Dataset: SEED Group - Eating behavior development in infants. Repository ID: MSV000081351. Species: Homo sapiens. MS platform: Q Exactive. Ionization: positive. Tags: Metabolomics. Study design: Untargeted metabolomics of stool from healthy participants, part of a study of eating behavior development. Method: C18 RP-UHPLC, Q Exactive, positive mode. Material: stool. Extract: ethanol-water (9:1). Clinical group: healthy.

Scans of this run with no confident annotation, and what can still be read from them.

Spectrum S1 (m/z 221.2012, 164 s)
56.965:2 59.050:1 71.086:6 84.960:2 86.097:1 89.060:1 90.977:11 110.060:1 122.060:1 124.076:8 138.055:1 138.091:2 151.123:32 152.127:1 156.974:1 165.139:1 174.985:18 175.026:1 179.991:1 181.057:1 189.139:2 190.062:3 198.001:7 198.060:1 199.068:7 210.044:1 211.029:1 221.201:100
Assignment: Likely formula C14H24N2 ([M+H]+, ion C14H25N2+).

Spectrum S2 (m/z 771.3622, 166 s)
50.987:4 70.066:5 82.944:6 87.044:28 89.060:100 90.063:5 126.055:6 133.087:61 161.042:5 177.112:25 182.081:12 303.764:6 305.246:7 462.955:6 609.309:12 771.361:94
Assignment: Precursor loses C6H10O5 to 609.309. Fragments with one fitting formula: 89.060 C4H9O2+, 87.044 C4H7O2+, 70.066 C4H8N+.

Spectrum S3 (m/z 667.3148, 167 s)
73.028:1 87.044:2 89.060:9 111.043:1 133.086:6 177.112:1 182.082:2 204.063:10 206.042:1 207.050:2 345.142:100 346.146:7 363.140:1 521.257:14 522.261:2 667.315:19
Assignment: Precursor loses C6H10O4 to 521.257. Fragments with one fitting formula: 89.060 C4H9O2+. Ranked ion formulas (unconfirmed): C41H44N2NaO5+ (100% of fragment height).

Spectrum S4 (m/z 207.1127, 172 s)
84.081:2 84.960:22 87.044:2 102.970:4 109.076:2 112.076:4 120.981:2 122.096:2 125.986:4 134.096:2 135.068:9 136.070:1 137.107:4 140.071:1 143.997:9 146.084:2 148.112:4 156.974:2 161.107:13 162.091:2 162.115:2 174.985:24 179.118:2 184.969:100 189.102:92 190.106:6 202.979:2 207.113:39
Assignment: Composition C11H15N2O2+; not identified further. Much of the strong signal is not assigned to this ion.

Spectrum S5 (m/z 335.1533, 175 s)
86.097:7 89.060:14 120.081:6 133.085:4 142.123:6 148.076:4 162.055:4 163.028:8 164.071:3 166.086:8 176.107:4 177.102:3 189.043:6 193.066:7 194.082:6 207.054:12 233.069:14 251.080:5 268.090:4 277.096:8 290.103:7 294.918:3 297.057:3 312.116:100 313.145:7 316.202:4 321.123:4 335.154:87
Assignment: Fragments with one fitting formula: 142.123 C8H16NO+, 120.081 C8H10N+, 89.060 C4H9O2+, 86.097 C5H12N+.

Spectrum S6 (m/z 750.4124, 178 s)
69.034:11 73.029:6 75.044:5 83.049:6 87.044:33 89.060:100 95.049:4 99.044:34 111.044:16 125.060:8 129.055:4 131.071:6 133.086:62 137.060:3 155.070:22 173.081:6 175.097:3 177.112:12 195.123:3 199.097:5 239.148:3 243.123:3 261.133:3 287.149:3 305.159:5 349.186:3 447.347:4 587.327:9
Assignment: Likely formula C32H60O18 ([M+NH4]+, ion C32H64NO18+).
Peak formulas, by exact mass: m/z 69.034 C4H5O+; m/z 73.029 C3H5O2+; m/z 75.044 C3H7O2+; m/z 83.049 C5H7O+; m/z 87.044 C4H7O2+; m/z 89.060 C4H9O2+; m/z 95.049 C6H7O+; m/z 99.044 C5H7O2+; m/z 111.044 C6H7O2+; m/z 125.060 C7H9O2+; m/z 131.071 C6H11O3+; m/z 155.070 C8H11O3+; m/z 173.081 C8H13O4+; m/z 177.112 C8H17O4+; m/z 199.097 C10H15O4+; m/z 305.159 C14H25O7+; m/z 587.327 C26H51O14+ (C6H13NO4 lost)

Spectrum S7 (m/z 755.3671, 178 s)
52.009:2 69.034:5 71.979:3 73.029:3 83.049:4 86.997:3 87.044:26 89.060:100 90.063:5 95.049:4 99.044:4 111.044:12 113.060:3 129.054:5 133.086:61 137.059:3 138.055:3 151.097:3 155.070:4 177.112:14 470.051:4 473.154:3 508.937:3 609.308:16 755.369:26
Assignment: Likely formula C32H60O18 ([M+Na]+, ion C32H60NaO18+). Another ion of the same compound would help confirm this.
Peak formulas, by exact mass: m/z 69.034 C4H5O+; m/z 87.044 C4H7O2+; m/z 89.060 C4H9O2+; m/z 111.044 C6H7O2+; m/z 129.054 C6H9O3+; m/z 177.112 C8H17O4+; m/z 609.308 C26H50NaO14+ (C6H10O4 lost); m/z 755.369 C32H60NaO18+ precursor

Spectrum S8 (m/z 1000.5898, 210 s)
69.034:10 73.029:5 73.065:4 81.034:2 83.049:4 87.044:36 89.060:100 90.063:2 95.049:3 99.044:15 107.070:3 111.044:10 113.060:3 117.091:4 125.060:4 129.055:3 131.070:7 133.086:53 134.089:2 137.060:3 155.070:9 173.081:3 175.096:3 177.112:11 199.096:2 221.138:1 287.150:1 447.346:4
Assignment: Fragments with one fitting formula: 155.070 C8H11O3+, 131.070 C6H11O3+, 111.044 C6H7O2+, 99.044 C5H7O2+, 89.060 C4H9O2+, 87.044 C4H7O2+, 73.029 C3H5O2+, 69.034 C4H5O+.
